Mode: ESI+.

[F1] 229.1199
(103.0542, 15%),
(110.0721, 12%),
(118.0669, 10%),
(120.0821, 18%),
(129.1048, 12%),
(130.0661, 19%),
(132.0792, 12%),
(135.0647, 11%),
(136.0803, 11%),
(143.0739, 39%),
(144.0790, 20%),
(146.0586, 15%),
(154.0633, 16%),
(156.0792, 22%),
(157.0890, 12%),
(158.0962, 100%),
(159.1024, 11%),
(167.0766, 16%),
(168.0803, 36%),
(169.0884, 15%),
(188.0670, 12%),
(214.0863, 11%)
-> Unassigned. RT 158 s.

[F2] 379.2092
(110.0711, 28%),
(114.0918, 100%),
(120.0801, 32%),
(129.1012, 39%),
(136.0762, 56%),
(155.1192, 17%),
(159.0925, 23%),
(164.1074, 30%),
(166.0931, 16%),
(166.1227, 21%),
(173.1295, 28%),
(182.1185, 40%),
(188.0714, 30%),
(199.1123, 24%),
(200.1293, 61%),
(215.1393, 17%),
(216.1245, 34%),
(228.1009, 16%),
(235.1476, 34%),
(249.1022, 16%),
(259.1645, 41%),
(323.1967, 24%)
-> Unknown. RT 162 s.

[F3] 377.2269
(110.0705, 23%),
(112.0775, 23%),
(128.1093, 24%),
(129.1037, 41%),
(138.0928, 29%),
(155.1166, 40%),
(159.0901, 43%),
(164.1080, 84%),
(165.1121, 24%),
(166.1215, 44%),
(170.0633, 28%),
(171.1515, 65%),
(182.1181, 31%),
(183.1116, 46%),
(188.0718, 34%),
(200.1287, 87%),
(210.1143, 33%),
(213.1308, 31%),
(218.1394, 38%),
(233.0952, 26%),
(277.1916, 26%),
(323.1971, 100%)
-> Mass differences fit 3 H2O to 323.1971. Fragments with one fitting formula: 112.0775 C6H10NO+. RT 139 s.

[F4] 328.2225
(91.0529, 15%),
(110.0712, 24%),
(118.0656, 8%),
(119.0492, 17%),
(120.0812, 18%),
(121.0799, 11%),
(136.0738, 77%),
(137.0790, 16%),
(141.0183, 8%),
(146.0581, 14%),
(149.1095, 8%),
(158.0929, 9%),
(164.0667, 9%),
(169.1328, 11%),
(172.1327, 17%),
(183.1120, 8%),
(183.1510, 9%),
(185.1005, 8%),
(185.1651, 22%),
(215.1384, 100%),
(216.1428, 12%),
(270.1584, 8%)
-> Ranked ion formulas (unconfirmed): C16H30N3O4+ 0.19. RT 177 s.

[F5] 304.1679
(110.0710, 35%) C5H8N3+,
(112.0885, 15%),
(115.0546, 12%) C9H7+,
(117.0598, 11%),
(119.0863, 11%) C9H11+,
(120.0810, 17%),
(127.0871, 11%) C6H11N2O+,
(129.1030, 25%) C6H13N2O+,
(130.0662, 12%) C9H8N+,
(132.0812, 41%) C9H10N+,
(136.0767, 10%) C8H10NO+,
(138.0706, 10%),
(144.0811, 27%) C10H10N+,
(146.0598, 72%) C9H8NO+,
(156.0772, 17%) C6H10N3O2+,
(159.0919, 100%) C10H11N2+,
(170.0606, 16%) C11H8NO+,
(180.0999, 10%),
(182.1484, 10%),
(188.0709, 84%) C11H10NO2+,
(189.0738, 27%),
(205.0995, 11%) C11H13N2O2+ (C5H9NO lost)
-> Tentatively Val-trp, CC(C)C(N)C(=O)NC(Cc1c[nH]c2ccccc12)C(=O)O or a related isomer (C16H21N3O3, [M+H]+). A better scan would help confirm this. RT 169 s.
Possible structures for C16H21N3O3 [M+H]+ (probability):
- tryptophylvaline, CC(C)C(NC(=O)C(N)Cc1c[nH]c2ccccc12)C(=O)O (0.26)
- Val-trp, CC(C)C(N)C(=O)NC(Cc1c[nH]c2ccccc12)C(=O)O (0.07)
- something else (0.67)

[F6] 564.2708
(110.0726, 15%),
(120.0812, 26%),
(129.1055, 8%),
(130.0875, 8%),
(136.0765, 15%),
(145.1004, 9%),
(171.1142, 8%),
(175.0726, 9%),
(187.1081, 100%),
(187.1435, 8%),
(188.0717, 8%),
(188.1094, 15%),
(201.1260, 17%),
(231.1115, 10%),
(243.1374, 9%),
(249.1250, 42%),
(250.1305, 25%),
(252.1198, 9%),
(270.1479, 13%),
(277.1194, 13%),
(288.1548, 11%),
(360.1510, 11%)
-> Ranked ion formulas (unconfirmed): C31H38N3O7+ 0.15. RT 168 s.

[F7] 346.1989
(110.0712, 18%) C5H8N3+,
(116.0732, 18%),
(118.0858, 18%) C5H12NO2+,
(120.0820, 32%),
(129.1023, 34%) C6H13N2O+,
(136.0763, 39%) C8H10NO+,
(141.1037, 71%) C7H13N2O+,
(142.0862, 32%) C7H12NO2+,
(156.1030, 43%) C8H14NO2+,
(166.0874, 18%) C9H12NO2+,
(169.0970, 44%) C8H13N2O2+,
(183.1134, 24%) C9H15N2O2+,
(187.1083, 78%) C8H15N2O3+,
(195.0890, 24%),
(201.1242, 100%) C9H17N2O3+,
(209.0935, 20%),
(211.0859, 43%),
(212.0931, 29%) C10H14NO4+,
(221.0715, 27%),
(223.1525, 18%),
(247.1358, 22%),
(311.1095, 20%)
-> Tentative composition C15H28N3O6+. A better scan would help confirm this. RT 166 s.
Possible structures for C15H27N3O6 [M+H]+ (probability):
- Leu-Asp-Val, CC(C)CC(N)C(=O)NC(CC(=O)O)C(=O)NC(C(=O)O)C(C)C (0.06)
- Asp-Val-Leu, CC(C)CC(NC(=O)C(NC(=O)C(N)CC(=O)O)C(C)C)C(=O)O (0.04)
- Val-Asp-Ile, CCC(C)C(NC(=O)C(CC(=O)O)NC(=O)C(N)C(C)C)C(=O)O (0.03)
- something else (0.87)

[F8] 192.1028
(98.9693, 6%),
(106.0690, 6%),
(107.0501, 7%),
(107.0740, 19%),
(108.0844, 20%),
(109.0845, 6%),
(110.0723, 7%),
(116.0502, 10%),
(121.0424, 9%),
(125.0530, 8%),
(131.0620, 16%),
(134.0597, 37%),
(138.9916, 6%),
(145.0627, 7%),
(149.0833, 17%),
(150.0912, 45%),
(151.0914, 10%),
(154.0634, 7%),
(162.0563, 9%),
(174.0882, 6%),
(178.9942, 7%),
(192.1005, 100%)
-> Tentative composition C11H14NO2+. RT 150 s.

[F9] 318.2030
(110.0680, 4%),
(113.0731, 4%),
(114.0904, 19%) C6H12NO+,
(120.0819, 7%),
(128.1074, 9%) C7H14NO+,
(129.1006, 8%) C6H13N2O+,
(130.0647, 6%) C9H8N+,
(130.0844, 5%),
(134.0612, 4%) C8H8NO+,
(136.0807, 5%),
(143.1176, 8%) C7H15N2O+,
(149.0622, 5%),
(159.1128, 100%) C7H15N2O2+,
(160.1139, 8%),
(173.1280, 50%) C8H17N2O2+,
(174.1323, 6%),
(203.0801, 5%),
(221.0952, 4%),
(259.1199, 12%),
(260.1144, 5%),
(277.1318, 17%),
(302.1295, 7%)
-> C14H28N3O5+; most likely C14H27N3O5 as [M+H]+. No structure assigned. Likely class: Carboxylic acids and derivatives. RT 145 s.
Possible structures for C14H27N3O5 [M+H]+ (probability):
- Val-Ser-Ile, CCC(C)C(NC(=O)C(CO)NC(=O)C(N)C(C)C)C(=O)O (0.07)
- Ser-Val-Ile, CCC(C)C(NC(=O)C(NC(=O)C(N)CO)C(C)C)C(=O)O (0.06)
- something else (0.87)

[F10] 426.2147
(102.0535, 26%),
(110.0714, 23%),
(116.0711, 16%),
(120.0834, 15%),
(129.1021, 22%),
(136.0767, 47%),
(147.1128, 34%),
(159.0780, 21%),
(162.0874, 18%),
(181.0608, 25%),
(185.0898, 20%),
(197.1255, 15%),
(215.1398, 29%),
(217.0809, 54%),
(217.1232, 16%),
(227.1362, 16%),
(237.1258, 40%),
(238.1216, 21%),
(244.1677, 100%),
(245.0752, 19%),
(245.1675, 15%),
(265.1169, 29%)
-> Fragments with one fitting formula: 116.0711 C5H10NO2+, 102.0535 C4H8NO2+. RT 149 s.

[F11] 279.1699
(93.0711, 2%),
(95.0638, 1%),
(102.0490, 2%),
(103.0545, 26%) C8H7+,
(104.0574, 5%),
(110.0717, 4%),
(119.0699, 2%),
(120.0811, 100%),
(121.0834, 12%),
(129.0675, 2%),
(129.1051, 3%),
(132.0848, 1%),
(132.1031, 2%),
(136.0820, 1%),
(149.0245, 1%),
(159.0930, 2%),
(163.0757, 3%),
(166.0624, 2%),
(169.1000, 1%),
(185.1028, 1%),
(201.0413, 1%),
(207.0836, 2%)
-> Tentatively 2-[[(2S)-2-amino-3-phenylpropanoyl]amino]hexanoic acid, CCCCC(NC(=O)C(N)Cc1ccccc1)C(=O)O or a related isomer (C15H22N2O3, [M+H]+). RT 180 s.

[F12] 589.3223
(102.0566, 8%) C4H8NO2+,
(129.1035, 20%) C6H13N2O+,
(136.0703, 21%),
(157.0947, 10%),
(159.0757, 8%) C6H11N2O3+,
(159.1143, 39%) C7H15N2O2+,
(171.0734, 15%),
(172.0781, 8%),
(185.0923, 14%) C8H13N2O3+,
(187.1056, 28%),
(199.1070, 8%) C9H15N2O3+,
(215.1391, 100%) C10H19N2O3+,
(216.1409, 14%),
(227.1063, 8%),
(231.0944, 13%),
(243.1351, 8%),
(270.1457, 18%) C12H20N3O4+,
(302.1718, 15%),
(357.1824, 12%),
(358.1815, 10%) C12H28N3O9+,
(376.1865, 8%) C14H26N5O7+,
(403.2202, 8%)
-> C25H45N6O10+; most likely C25H44N6O10 as [M+H]+. No structure assigned. A better scan would help confirm this. RT 169 s.

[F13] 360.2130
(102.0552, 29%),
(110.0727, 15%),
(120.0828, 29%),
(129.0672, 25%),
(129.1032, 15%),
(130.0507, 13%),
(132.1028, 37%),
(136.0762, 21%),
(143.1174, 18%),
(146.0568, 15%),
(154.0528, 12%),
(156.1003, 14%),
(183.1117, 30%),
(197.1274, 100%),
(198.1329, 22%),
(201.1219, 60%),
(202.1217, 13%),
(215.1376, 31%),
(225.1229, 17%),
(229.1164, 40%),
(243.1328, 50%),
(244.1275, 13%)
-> Ranked ion formulas (unconfirmed): C16H30N3O6+ 0.13. Fragments with one fitting formula: 102.0552 C4H8NO2+. RT 173 s.

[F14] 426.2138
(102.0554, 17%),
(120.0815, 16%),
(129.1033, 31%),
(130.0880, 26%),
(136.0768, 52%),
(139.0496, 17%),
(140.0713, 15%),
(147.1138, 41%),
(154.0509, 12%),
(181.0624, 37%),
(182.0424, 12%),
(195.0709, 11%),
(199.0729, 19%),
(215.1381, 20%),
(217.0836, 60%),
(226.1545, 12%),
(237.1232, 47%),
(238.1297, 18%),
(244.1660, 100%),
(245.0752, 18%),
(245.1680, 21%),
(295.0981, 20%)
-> Fragments with one fitting formula: 130.0880 C6H12NO2+, 102.0554 C4H8NO2+. RT 159 s.

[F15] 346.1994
(110.0728, 26%),
(120.0813, 34%),
(127.0855, 25%) C6H11N2O+,
(129.1044, 23%),
(136.0763, 20%) C8H10NO+,
(141.1018, 29%) C7H13N2O+,
(142.0865, 31%) C7H12NO2+,
(155.1181, 27%) C8H15N2O+,
(156.0763, 22%) C6H10N3O2+,
(166.0630, 20%),
(169.0975, 25%) C8H13N2O2+,
(183.1128, 20%) C9H15N2O2+,
(187.1094, 100%) C8H15N2O3+,
(198.0801, 16%),
(200.1426, 19%) C14H18N+,
(201.1235, 73%) C9H17N2O3+,
(212.0937, 20%) C10H14NO4+,
(214.1205, 16%),
(220.1101, 17%),
(237.1306, 26%),
(240.1336, 16%) C11H18N3O3+,
(283.1049, 21%)
-> Tentative composition C15H28N3O6+. A better scan would help confirm this. RT 163 s.

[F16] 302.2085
(100.0725, 10%),
(110.0721, 14%) C5H8N3+,
(112.0855, 11%) C5H10N3+,
(120.0830, 15%),
(129.1002, 17%),
(136.0773, 16%) C8H10NO+,
(139.0805, 9%),
(143.1172, 100%) C7H15N2O+,
(156.0769, 9%) C6H10N3O2+,
(157.1340, 78%) C8H17N2O+,
(158.1386, 9%),
(171.1103, 11%),
(181.0743, 10%),
(185.1303, 9%) C9H17N2O2+,
(195.0892, 15%),
(201.1257, 9%),
(211.0074, 10%),
(223.1069, 15%),
(227.1174, 10%),
(231.1734, 16%),
(255.1158, 9%),
(273.1222, 10%)
-> Tentative composition C14H28N3O4+. RT 148 s.
Possible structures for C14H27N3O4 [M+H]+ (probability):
- Ala-Val-Leu, CC(C)CC(NC(=O)C(NC(=O)C(C)N)C(C)C)C(=O)O (0.06)
- Gly-Ile-Ile, CCC(C)C(NC(=O)C(NC(=O)CN)C(C)CC)C(=O)O (0.05)
- Ala-Val-Ile, CCC(C)C(NC(=O)C(NC(=O)C(C)N)C(C)C)C(=O)O (0.05)
- Ala-Leu-Val, CC(C)CC(NC(=O)C(C)N)C(=O)NC(C(=O)O)C(C)C (0.05)
- Gly-Ile-Leu, CCC(C)C(NC(=O)CN)C(=O)NC(CC(C)C)C(=O)O (0.04)
- something else (0.75)

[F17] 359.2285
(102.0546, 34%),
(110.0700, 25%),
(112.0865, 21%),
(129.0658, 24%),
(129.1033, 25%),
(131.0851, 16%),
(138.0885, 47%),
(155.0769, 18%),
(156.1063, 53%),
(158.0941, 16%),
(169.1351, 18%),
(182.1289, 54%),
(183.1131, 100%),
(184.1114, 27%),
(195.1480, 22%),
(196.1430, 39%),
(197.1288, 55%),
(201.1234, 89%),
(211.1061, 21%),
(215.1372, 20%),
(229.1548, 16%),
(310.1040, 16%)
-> Ranked ion formulas (unconfirmed): C16H31N4O5+ 0.09. Fragments with one fitting formula: 102.0546 C4H8NO2+. RT 139 s.

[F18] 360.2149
(102.0551, 32%) C4H8NO2+,
(113.0709, 11%) C5H9N2O+,
(132.0809, 13%) C9H10N+,
(132.1013, 14%) C6H14NO2+,
(138.0896, 23%) C8H12NO+,
(141.0632, 12%),
(143.1218, 13%),
(152.1070, 13%) C9H14NO+,
(156.1018, 28%) C8H14NO2+,
(168.0842, 12%),
(171.1112, 15%) C8H15N2O2+,
(181.0551, 10%),
(182.1288, 12%) C9H16N3O+,
(183.1120, 100%) C9H15N2O2+,
(184.1137, 12%),
(187.0796, 11%),
(196.1430, 36%) C10H18N3O+,
(197.1273, 27%) C10H17N2O2+,
(201.1224, 74%) C9H17N2O3+,
(224.1386, 19%) C11H18N3O2+,
(253.0899, 11%),
(341.2195, 11%)
-> C16H30N3O6+; most likely C16H29N3O6 as [M+H]+. No structure assigned. RT 141 s.

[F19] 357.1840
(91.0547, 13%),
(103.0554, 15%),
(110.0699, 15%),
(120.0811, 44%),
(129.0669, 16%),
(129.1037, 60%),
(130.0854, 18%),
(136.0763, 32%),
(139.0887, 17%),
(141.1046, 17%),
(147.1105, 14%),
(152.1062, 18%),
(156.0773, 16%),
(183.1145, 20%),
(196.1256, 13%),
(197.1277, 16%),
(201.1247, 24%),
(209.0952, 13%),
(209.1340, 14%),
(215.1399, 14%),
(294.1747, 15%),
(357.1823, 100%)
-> Unassigned. RT 161 s.

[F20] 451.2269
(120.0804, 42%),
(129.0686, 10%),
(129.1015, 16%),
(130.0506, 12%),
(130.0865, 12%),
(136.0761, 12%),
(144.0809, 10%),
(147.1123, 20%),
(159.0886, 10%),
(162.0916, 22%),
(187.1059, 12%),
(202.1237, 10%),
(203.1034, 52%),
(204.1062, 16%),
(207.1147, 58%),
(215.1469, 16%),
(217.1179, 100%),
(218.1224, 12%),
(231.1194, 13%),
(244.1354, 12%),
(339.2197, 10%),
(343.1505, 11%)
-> Ranked ion formulas (unconfirmed): C23H35N2O5S+ 0.10. RT 169 s.

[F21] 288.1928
(107.0505, 12%) C7H7O+,
(110.0695, 13%) C5H8N3+,
(116.0699, 8%) C5H10NO2+,
(120.0799, 19%),
(129.1023, 72%) C6H13N2O+,
(132.0987, 7%),
(136.0784, 8%),
(143.1175, 100%) C7H15N2O+,
(145.1006, 7%) C11H13+,
(155.0801, 9%) C7H11N2O2+,
(157.0975, 13%) C7H13N2O2+,
(158.0910, 7%) C6H12N3O2+,
(160.0966, 7%) C7H14NO3+,
(165.0922, 8%) C10H13O2+,
(167.1228, 7%),
(178.1035, 7%),
(180.9937, 20%),
(190.9856, 22%),
(195.0875, 7%),
(199.0062, 8%),
(204.0104, 14%),
(231.1637, 10%)
-> Tentative composition C13H26N3O4+. Likely class: Carboxylic acids and derivatives. RT 145 s.
Possible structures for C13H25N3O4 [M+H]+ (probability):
- Gly-Ile-Val, CCC(C)C(NC(=O)CN)C(=O)NC(C(=O)O)C(C)C (0.07)
- Ala-Val-Val, CC(N)C(=O)NC(C(=O)NC(C(=O)O)C(C)C)C(C)C (0.04)
- Gly-Val-Ile, CCC(C)C(NC(=O)C(NC(=O)CN)C(C)C)C(=O)O (0.04)
- Gly-Val-Leu, CC(C)CC(NC(=O)C(NC(=O)CN)C(C)C)C(=O)O (0.04)
- Gly-Leu-Val, CC(C)CC(NC(=O)CN)C(=O)NC(C(=O)O)C(C)C (0.03)
- something else (0.78)

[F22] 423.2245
(110.0720, 9%) C5H8N3+,
(120.0801, 35%),
(129.0685, 8%) C10H9+,
(129.1019, 13%) C6H13N2O+,
(132.1022, 19%) C6H14NO2+,
(136.0759, 100%) C8H10NO+,
(137.0789, 20%),
(202.0859, 41%) C12H12NO2+,
(219.1125, 13%) C12H15N2O2+,
(229.1538, 24%) C11H21N2O3+,
(246.1238, 79%) C13H16N3O2+,
(247.1069, 64%) C13H15N2O3+,
(248.1090, 14%),
(264.1331, 29%) C13H18N3O3+,
(265.1275, 10%),
(274.1180, 12%) C14H16N3O3+,
(283.0753, 8%),
(292.1281, 16%) C14H18N3O4+,
(295.1653, 16%) C15H23N2O4+,
(326.2056, 18%) C16H28N3O4+ (C4H3NO2 lost),
(405.2143, 13%) C20H29N4O5+ (H2O lost),
(406.2101, 9%)
-> Tentatively Gln-Tyr-Ile, CCC(C)C(NC(=O)C(Cc1ccc(O)cc1)NC(=O)C(N)CCC(N)=O)C(=O)O or a related isomer (C20H30N4O6, [M+H]+). RT 179 s.
Possible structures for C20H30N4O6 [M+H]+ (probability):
- Gln-Tyr-Leu, CC(C)CC(NC(=O)C(Cc1ccc(O)cc1)NC(=O)C(N)CCC(N)=O)C(=O)O (0.08)
- Gln-Tyr-Ile, CCC(C)C(NC(=O)C(Cc1ccc(O)cc1)NC(=O)C(N)CCC(N)=O)C(=O)O (0.06)
- something else (0.86)

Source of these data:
Source: Homo sapiens
Mass spectrometer: maXis
Study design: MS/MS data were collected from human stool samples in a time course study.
Method: maXis instrument, MS/MS
Material: stool
Data set: Human Stool Study from Human Stool
Accession: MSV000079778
